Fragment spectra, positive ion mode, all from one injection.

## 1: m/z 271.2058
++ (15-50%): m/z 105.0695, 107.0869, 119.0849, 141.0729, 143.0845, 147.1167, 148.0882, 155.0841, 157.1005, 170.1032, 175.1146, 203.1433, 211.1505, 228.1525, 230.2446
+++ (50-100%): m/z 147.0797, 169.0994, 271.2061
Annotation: Best ion formula, uncertain: C19H27O+. Confidence 0.76. RT 8.0 min.
Annotated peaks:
271.2061: precursor
211.1505: C16H19+ (loss of C3H8O)
203.1433: C14H19O+ (loss of C5H8)
169.0994: C13H13+
157.1005: C12H13+
155.0841: C12H11+
147.1167: C11H15+
147.0797: C10H11O+
143.0845: C11H11+
119.0849: C9H11+
107.0869: C8H11+
105.0695: C8H9+

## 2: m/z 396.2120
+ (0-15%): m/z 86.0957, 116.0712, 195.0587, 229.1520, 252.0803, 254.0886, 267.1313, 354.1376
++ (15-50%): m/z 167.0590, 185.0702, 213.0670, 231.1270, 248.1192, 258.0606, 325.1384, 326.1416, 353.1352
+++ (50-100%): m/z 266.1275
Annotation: Small ions: 116.0712 C5H10NO2+, 86.0957 C5H12N+. RT 4.9 min.

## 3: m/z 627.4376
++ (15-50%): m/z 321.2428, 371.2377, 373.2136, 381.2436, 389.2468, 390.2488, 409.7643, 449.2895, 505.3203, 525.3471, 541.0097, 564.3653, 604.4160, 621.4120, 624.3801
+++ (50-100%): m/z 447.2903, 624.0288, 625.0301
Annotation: Unknown. RT 11.0 min.

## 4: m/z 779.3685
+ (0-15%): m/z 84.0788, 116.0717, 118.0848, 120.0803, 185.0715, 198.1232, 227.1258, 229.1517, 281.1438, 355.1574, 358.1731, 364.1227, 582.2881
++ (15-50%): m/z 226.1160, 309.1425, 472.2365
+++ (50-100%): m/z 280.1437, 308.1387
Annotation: Small ions: 118.0848 C5H12NO2+, 116.0717 C5H10NO2+. RT 5.3 min.

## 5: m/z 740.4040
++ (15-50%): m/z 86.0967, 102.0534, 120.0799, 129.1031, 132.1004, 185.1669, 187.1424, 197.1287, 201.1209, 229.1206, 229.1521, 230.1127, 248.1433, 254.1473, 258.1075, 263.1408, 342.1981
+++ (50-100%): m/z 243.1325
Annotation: Small ions: 102.0534 C4H8NO2+, 86.0967 C5H12N+. Possible markers: 86.0967 (leucine or isoleucine immonium). RT 5.2 min.

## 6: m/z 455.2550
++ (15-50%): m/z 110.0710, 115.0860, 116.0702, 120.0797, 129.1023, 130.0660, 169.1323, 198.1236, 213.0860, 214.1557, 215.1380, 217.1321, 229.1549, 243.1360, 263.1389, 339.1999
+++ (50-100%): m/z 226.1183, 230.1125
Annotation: Ranked ion formulas (unconfirmed): C26H35N2O5+ 0.17. Small ions: 116.0702 C5H10NO2+, 115.0860 C5H11N2O+. RT 3.4 min.

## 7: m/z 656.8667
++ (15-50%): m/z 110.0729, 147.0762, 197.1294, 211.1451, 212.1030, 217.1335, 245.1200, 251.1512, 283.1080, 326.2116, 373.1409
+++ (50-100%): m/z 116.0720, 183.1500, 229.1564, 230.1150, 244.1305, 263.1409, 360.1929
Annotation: Small ions: 116.0720 C5H10NO2+. RT 4.2 min.

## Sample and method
Source given for the study: environmental samples
MS platform: maXis
Preparation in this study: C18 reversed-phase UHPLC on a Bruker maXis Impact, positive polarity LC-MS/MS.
Setting: cave
Material: bacterial isolate
Project: Cave Bacteria Metabolic Profiling
Tags: Cave Bacteria
